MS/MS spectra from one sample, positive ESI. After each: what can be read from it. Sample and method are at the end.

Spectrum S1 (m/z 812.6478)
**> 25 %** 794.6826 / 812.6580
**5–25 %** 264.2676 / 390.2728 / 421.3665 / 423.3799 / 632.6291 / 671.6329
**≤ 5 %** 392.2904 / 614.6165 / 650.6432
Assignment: Composition C47H91NO7P+; not identified further. Class: Glycerophospholipids. (p = 0.93). Observed at 8.7 min.
Peaks: 264.2676: C18H34N+ | 392.2904: C20H43NO4P+ | 421.3665: C27H49O3+ | 423.3799: C27H51O3+ | 650.6432: C42H84NO3+ | 671.6329: C45H83O3+ | 812.6580: C47H91NO7P+ (precursor)

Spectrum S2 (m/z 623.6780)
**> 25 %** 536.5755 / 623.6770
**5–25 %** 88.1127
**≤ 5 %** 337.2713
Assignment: Fragments with one fitting formula: 88.1127 C5H14N+. Formula candidates: C41H87N2O+ 0.25. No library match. Observed at 8.9 min.

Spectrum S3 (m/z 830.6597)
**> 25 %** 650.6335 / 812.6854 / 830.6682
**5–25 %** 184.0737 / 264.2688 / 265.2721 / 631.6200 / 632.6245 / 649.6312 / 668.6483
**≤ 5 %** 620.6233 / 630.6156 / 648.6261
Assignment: Tentative composition C47H93NO8P+. A better scan would help confirm this. Observed at 8.2 min.

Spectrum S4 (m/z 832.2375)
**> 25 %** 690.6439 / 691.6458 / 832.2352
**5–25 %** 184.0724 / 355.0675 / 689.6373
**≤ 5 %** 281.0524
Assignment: Likely siloxane background ion. A better scan would help confirm this. (p = 0.93). Observed at 9.0 min.

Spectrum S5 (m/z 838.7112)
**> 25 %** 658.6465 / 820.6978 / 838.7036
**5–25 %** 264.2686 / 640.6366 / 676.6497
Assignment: Neutral losses: H2O to 820.6978, C6H12O6 to 658.6465. Formula: undetermined. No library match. Observed at 8.4 min.

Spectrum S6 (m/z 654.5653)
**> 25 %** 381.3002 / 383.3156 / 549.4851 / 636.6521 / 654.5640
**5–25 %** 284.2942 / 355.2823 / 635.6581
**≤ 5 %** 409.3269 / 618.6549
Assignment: Composition C39H76NO6+; not identified further. Class: Glycerolipids. (p = 0.93). Observed at 8.4 min.
Peaks: 284.2942: C18H38NO+ | 355.2823: C21H39O4+ | 381.3002: C23H41O4+ | 383.3156: C23H43O4+ | 549.4851: C35H65O4+ | 654.5640: C39H76NO6+ (precursor)

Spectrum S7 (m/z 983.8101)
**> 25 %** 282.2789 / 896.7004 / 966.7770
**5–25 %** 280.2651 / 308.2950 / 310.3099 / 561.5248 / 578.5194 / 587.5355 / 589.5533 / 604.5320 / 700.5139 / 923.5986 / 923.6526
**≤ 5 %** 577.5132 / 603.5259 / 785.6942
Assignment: Tentative composition C57H112N2O8P+. Another ion of the same compound would help confirm this. (p = 0.51). Observed at 8.7 min.
Peaks: 280.2651: C18H34NO+ | 282.2789: C18H36NO+ | 308.2950: C20H38NO+ | 310.3099: C20H40NO+ | 604.5320: C38H70NO4+

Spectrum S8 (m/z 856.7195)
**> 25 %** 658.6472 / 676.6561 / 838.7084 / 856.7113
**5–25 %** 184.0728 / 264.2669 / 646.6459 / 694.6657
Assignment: Neutral losses: H2O to 838.7084, C6H12O6 to 676.6561. Formula: undetermined. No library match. Observed at 8.7 min.

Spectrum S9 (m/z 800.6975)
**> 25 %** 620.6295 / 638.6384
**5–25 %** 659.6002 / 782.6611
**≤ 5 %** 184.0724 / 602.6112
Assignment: Tentatively the lipid HexCer 41:0;O2 (C47H93NO8, [M+H]+). (p = 0.67). Observed at 8.3 min.
Peaks: 620.6295: C41H82NO2+ | 638.6384: C45H82O+•

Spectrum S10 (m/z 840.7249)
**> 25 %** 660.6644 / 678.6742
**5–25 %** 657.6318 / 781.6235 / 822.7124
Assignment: Tentative composition C50H98NO8+. (p = 0.65). Observed at 8.5 min.
Peaks: 660.6644: C44H86NO2+ | 678.6742: C44H88NO3+ | 822.7124: C50H96NO7+ (H2O lost)

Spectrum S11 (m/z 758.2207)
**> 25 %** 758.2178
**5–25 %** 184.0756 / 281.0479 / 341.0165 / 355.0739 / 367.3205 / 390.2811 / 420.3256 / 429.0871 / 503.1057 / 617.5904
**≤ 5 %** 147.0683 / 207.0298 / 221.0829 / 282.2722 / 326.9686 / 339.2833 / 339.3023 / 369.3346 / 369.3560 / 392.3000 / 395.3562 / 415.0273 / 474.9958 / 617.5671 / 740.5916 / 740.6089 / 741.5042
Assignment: Likely siloxane background ion. A better scan would help confirm this. (p = 0.93). Observed at 8.6 min.

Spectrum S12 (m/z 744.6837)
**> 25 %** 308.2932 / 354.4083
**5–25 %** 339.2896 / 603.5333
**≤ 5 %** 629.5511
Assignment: Formula candidates: C48H90NO4+ 0.78. If C48H90NO4+: assigned ions: 629.5511 C41H73O4+, 603.5333 C39H71O4+, 354.4083 C24H52N+, 339.2896 C21H39O3+, 308.2932 C20H38NO+. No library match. Observed at 8.6 min.

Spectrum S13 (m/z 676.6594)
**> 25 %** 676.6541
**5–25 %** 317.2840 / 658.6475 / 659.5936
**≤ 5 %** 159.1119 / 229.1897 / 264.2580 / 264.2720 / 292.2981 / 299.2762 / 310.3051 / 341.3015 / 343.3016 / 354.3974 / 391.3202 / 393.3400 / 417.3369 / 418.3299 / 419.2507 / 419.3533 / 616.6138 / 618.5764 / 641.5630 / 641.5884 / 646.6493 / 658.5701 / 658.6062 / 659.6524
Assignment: Tentative composition C44H86NO3+. Observed at 8.7 min.

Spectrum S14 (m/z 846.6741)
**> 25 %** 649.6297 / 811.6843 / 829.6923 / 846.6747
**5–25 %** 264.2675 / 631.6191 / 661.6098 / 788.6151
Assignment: Probably HexCer 43:2;O2, C49H93NO8, as [M+Na]+. Another ion of the same compound would help confirm this. (p = 0.90). Observed at 8.2 min.

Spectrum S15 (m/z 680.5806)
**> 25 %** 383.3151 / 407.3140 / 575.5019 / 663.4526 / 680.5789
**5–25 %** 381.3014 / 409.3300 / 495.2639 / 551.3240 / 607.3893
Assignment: Composition C41H78NO6+; not identified further. Observed at 8.5 min.

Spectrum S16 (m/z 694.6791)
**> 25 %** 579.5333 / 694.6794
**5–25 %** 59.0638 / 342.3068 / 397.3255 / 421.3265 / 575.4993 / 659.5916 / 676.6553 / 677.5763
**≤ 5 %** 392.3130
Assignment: Likely inorganic or metal-containing ion. A better scan would help confirm this. (p = 0.78). Observed at 8.7 min.

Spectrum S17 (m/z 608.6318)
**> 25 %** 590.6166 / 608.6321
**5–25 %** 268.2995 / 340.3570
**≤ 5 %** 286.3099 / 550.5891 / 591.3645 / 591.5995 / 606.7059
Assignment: Likely formula C40H81NO2 ([M+H]+, ion C40H82NO2+). Class: Fatty Acyls. (p = 1.00). Observed at 9.0 min.
Structure candidates for C40H81NO2 [M+H]+, most likely first: N-[(2S,3R)-3-hydroxyoctadecan-2-yl]docosanamide, CCCCCCCCCCCCCCCCCCCCCC(=O)NC(C)C(O)CCCCCCCCCCCCCCC 0.30 | CCCCCCCCCCCCCCCCCCCCCC(=O)NC(CO)CCCCCCCCCCCCCCCC (in silico) 0.05 | something else 0.65
Peaks: 268.2995: C18H38N+ | 286.3099: C18H40NO+ | 340.3570: C22H46NO+ | 550.5891: C37H76NO+ (C3H6O lost) | 608.6321: C40H82NO2+ (precursor)

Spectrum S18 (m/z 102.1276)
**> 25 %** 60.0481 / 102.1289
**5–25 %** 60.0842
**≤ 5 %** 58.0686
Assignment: Tentative composition C6H16N+. Observed at 8.2 min.

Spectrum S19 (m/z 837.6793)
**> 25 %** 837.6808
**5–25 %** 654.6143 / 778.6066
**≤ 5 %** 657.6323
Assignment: Likely formula C47H95N2O6P ([M+Na]+, ion C47H95N2NaO6P+). (p = 0.82). Observed at 8.3 min.
Peaks: 778.6066: C44H86NNaO6P+ (C3H9N lost) | 837.6808: C47H95N2NaO6P+ (precursor)

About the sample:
Species: Mus musculus
Study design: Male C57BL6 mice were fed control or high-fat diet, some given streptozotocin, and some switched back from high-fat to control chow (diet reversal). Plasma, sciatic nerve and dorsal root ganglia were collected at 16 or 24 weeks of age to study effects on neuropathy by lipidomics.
This injection: material: dorsal root ganglia; treatment: control diet; strain: C57BL/6; time: 16 weeks of age
Dataset: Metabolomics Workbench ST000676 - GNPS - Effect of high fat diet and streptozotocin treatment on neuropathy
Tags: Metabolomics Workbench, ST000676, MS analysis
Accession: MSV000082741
